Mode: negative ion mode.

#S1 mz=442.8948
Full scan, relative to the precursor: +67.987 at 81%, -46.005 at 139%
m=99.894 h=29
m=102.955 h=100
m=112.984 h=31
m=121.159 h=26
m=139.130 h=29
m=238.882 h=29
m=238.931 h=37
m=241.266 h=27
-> Reads as inorganic or metal-containing ion. Elutes at 306 s. Energy setting: 25.

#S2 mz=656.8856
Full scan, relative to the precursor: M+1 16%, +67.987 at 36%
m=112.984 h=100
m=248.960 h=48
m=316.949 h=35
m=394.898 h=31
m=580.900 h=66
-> Reads as inorganic or metal-containing ion. Elutes at 306 s. Energy setting: 25.

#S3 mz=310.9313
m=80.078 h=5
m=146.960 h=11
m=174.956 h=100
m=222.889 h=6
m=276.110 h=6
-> Reads as inorganic or metal-containing ion. The spectrum may be mixed. Elutes at 307 s. Energy setting: 25.

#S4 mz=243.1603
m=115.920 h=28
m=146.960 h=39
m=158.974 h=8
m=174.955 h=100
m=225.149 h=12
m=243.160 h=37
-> Ion formula probably C13H23O4-. Some main peaks are unassigned, so the spectrum may be mixed. The spectrum may be mixed. Elutes at 308 s. Energy setting: 25.

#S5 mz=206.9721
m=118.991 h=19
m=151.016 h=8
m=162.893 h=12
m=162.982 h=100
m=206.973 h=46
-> Reads as inorganic or metal-containing ion. Elutes at 308 s. Energy setting: 25.

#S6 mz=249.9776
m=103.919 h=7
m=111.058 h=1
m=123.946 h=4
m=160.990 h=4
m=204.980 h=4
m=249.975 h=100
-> Reads as inorganic or metal-containing ion. Elutes at 308 s. Energy setting: 25.

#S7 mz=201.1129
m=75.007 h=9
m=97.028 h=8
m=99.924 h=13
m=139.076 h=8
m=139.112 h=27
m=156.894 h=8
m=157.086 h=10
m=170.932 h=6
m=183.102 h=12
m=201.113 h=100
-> Ion formula probably C10H17O4-. This scan alone may not settle the call. The spectrum may be mixed. Elutes at 309 s. Energy setting: 25.

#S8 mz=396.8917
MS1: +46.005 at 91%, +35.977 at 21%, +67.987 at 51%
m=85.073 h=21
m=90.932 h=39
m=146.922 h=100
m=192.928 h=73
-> Reads as inorganic or metal-containing ion. This scan alone may not settle the call. Elutes at 309 s. Energy setting: 25.

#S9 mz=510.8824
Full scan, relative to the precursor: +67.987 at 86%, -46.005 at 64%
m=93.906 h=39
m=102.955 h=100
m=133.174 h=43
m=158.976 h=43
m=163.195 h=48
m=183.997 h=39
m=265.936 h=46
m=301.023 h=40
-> Reads as inorganic or metal-containing ion. This scan alone may not settle the call. Elutes at 309 s. Energy setting: 25.

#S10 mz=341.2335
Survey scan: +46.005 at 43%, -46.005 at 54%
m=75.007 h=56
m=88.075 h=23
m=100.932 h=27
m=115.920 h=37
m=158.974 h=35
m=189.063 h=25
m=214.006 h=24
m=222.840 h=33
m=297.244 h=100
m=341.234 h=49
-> Ion formula probably C19H33O5-. Some main peaks are unassigned, so the spectrum may be mixed. Elutes at 309 s. Energy setting: 25.

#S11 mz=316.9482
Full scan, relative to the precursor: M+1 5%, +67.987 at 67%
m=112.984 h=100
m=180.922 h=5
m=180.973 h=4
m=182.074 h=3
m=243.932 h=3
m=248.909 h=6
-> Reads as inorganic or metal-containing ion. Elutes at 310 s. Energy setting: 25.

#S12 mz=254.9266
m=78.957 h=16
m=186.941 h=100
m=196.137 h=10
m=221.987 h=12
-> Reads as inorganic or metal-containing ion. The spectrum may be mixed. Elutes at 311 s. Energy setting: 25.

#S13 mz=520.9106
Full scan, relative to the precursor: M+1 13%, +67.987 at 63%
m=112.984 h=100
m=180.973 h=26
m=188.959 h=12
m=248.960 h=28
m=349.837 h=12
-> Reads as inorganic or metal-containing ion. Elutes at 311 s. Energy setting: 25.

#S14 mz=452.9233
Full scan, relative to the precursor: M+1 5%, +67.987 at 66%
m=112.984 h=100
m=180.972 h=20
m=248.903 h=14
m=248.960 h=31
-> Reads as inorganic or metal-containing ion. Elutes at 311 s. Energy setting: 25.

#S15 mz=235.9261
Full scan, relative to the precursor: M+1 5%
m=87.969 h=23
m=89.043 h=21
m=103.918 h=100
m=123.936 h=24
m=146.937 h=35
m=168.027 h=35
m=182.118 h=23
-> Reads as inorganic or metal-containing ion. Elutes at 312 s. Energy setting: 25.

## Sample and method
Acquired on: Thermo Q Exactive Orbitrap
Sample: method: negative ion mode; run type: pooled QC; material: Renal cancer cells (RCC4); sample source: Renal cancer cells (RCC4) Factor Value[Ion; chromatography: Reversed phase; ACQUITY UPLC CSH C18 (150 x 2.1mm,1.7um)
Data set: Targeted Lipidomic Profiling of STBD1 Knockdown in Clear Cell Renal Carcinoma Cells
